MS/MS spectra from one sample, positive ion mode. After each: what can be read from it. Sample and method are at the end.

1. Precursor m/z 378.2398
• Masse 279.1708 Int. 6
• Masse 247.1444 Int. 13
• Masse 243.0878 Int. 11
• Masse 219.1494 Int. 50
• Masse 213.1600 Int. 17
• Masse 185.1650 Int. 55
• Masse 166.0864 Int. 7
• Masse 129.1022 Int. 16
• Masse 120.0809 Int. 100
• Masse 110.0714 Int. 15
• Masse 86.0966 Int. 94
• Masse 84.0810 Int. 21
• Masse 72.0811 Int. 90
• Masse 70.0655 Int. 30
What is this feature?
[M+H]+ of C20H31N3O4; a weak lead is Val-Ile-Phe, CCC(C)C(NC(=O)C(N)C(C)C)C(=O)NC(Cc1ccccc1)C(=O)O or something close to it. Likely class: Polypeptides. Elutes at 227 s.
Structure candidates for C20H31N3O4 [M+H]+, most likely first: 0.19 Val-Leu-Phe, CC(C)CC(NC(=O)C(N)C(C)C)C(=O)NC(Cc1ccccc1)C(=O)O | 0.08 Val-Ile-Phe, CCC(C)C(NC(=O)C(N)C(C)C)C(=O)NC(Cc1ccccc1)C(=O)O | 0.73 other
Peaks: 70.0655 C4H8N+ | 72.0811 C4H10N+ | 84.0810 C5H10N+ | 86.0966 C5H12N+ | 110.0714 C5H8N3+ | 120.0809 C8H10N+ | 129.1022 C6H13N2O+ | 166.0864 C9H12NO2+ | 185.1650 C10H21N2O+ | 213.1600 C11H21N2O2+ | 219.1494 C13H19N2O+ | 247.1444 C14H19N2O2+ | 279.1708 C15H23N2O3+

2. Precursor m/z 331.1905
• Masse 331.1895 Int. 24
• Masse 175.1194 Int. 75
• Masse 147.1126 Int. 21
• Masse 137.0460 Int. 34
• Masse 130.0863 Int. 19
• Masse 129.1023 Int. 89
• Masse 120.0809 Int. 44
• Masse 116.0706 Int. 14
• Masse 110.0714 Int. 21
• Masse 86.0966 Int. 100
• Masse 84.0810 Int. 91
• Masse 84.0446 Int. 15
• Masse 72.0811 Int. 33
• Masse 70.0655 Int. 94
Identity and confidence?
By mass alone: 147.1126 C6H15N2O2+, 130.0863 C6H12NO2+, 129.1023 C6H13N2O+, 120.0809 C8H10N+, 116.0706 C5H10NO2+, 110.0714 C5H8N3+, 86.0966 C5H12N+, 84.0810 C5H10N+, 84.0446 C4H6NO+, 72.0811 C4H10N+, 70.0655 C4H8N+. Elutes at 227 s.

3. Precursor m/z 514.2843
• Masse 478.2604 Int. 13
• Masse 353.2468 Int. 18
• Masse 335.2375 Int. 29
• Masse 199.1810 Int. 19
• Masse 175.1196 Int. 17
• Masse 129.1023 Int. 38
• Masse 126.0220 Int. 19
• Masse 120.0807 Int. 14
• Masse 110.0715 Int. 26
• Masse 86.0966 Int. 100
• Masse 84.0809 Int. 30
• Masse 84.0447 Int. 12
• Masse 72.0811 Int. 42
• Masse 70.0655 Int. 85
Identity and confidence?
C26H44NO7S+; most likely C26H43NO7S as [M+H]+. No structure assigned. Likely class: Steroids and steroid derivatives. A better scan would help confirm this. Elutes at 230 s.
Structure candidates for C26H43NO7S [M+H]+, most likely first: 0.15 7-oxo-taurodeoxycholate, CC(CCC(=O)NCCS(=O)(=O)O)C1CCC2C3C(=O)CC4CC(O)CCC4(C)C3CC(O)C12C | 0.03 CC(CCC(=O)NCCS(=O)(=O)O)C1CCC2C3C(=O)C(O)C4CC(O)CCC4(C)C3CCC12C (in silico) | 0.82 other
Peaks: 70.0655 C4H8N+ | 72.0811 C4H10N+ | 84.0447 C4H6NO+ | 84.0809 C5H10N+ | 86.0966 C5H12N+ | 120.0807 C8H10N+ | 126.0220 C2H8NO3S+ | 335.2375 C24H31O+ | 353.2468 C24H33O2+ | 478.2604 C26H40NO5S+

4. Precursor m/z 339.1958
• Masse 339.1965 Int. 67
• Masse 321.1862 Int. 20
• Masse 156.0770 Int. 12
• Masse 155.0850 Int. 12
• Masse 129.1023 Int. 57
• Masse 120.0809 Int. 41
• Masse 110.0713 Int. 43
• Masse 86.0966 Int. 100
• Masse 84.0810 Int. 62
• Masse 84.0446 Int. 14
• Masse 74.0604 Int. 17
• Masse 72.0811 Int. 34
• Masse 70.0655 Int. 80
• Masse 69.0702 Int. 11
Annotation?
Ranked ion formulas (unconfirmed): C15H27N6OS+ (93% of fragment height). Neutral losses: H2O to 321.1862. By mass alone: 155.0850 C12H11+, 129.1023 C6H13N2O+, 120.0809 C8H10N+, 110.0713 C5H8N3+, 86.0966 C5H12N+, 84.0810 C5H10N+, 84.0446 C4H6NO+, 74.0604 C3H8NO+, 72.0811 C4H10N+, 70.0655 C4H8N+, 69.0702 C5H9+. Elutes at 230 s.

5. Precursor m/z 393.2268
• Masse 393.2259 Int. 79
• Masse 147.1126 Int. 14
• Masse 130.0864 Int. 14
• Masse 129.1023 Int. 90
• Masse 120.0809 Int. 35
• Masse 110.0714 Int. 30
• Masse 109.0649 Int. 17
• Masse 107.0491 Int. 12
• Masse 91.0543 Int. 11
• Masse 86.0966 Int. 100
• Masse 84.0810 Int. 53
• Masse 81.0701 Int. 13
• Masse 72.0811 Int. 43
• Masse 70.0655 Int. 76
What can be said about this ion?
By mass alone: 147.1126 C6H15N2O2+, 130.0864 C6H12NO2+, 129.1023 C6H13N2O+, 120.0809 C8H10N+, 110.0714 C5H8N3+, 109.0649 C7H9O+, 107.0491 C7H7O+, 91.0543 C7H7+, 86.0966 C5H12N+, 84.0810 C5H10N+, 81.0701 C6H9+, 72.0811 C4H10N+, 70.0655 C4H8N+. Elutes at 232 s.

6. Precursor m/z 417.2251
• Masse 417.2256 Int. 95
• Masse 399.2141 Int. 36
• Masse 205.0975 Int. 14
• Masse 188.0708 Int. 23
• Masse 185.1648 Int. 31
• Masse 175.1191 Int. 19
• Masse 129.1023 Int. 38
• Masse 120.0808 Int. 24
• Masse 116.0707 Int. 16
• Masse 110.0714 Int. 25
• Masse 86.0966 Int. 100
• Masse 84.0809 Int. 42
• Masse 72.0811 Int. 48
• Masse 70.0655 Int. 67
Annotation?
Ranked ion formulas (unconfirmed): C20H29N6O4+ (97% of fragment height). Neutral losses: H2O to 399.2141. By mass alone: 129.1023 C6H13N2O+, 120.0808 C8H10N+, 116.0707 C5H10NO2+, 110.0714 C5H8N3+, 86.0966 C5H12N+, 84.0809 C5H10N+, 72.0811 C4H10N+, 70.0655 C4H8N+. Elutes at 233 s.

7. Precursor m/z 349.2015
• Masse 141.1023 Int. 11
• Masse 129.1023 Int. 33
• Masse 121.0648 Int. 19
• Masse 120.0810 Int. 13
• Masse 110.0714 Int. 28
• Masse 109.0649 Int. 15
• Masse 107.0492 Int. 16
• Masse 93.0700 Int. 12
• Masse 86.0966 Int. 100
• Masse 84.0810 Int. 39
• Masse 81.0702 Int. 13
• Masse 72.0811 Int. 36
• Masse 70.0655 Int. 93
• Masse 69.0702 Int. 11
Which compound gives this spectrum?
Ranked ion formulas (unconfirmed): C21H25N4O+ (100% of fragment height). If right, neutral C21H24N4O, [M+H]+. Under C21H25N4O+: main product ions: 141.1023 C7H13N2O+, 129.1023 C6H13N2O+, 121.0648 C8H9O+, 120.0810 C8H10N+, 110.0714 C5H8N3+, 109.0649 C7H9O+, 107.0492 C7H7O+, 93.0700 C7H9+, 86.0966 C5H12N+, 84.0810 C5H10N+, 81.0702 C6H9+, 72.0811 C4H10N+, 70.0655 C4H8N+, 69.0702 C5H9+. Elutes at 233 s.

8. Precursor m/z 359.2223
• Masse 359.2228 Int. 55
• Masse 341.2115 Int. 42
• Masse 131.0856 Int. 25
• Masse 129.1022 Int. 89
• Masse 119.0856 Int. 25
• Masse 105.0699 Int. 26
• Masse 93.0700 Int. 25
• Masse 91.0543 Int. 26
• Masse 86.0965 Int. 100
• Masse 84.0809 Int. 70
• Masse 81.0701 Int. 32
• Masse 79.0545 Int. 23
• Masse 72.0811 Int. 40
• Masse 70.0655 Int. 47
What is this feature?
Neutral losses: H2O to 341.2115. By mass alone: 131.0856 C10H11+, 129.1022 C6H13N2O+, 119.0856 C9H11+, 105.0699 C8H9+, 93.0700 C7H9+, 91.0543 C7H7+, 86.0965 C5H12N+, 84.0809 C5H10N+, 81.0701 C6H9+, 79.0545 C6H7+, 72.0811 C4H10N+, 70.0655 C4H8N+. Elutes at 235 s.

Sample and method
Source given for the study: environmental samples
MS platform: Q Exactive
Method: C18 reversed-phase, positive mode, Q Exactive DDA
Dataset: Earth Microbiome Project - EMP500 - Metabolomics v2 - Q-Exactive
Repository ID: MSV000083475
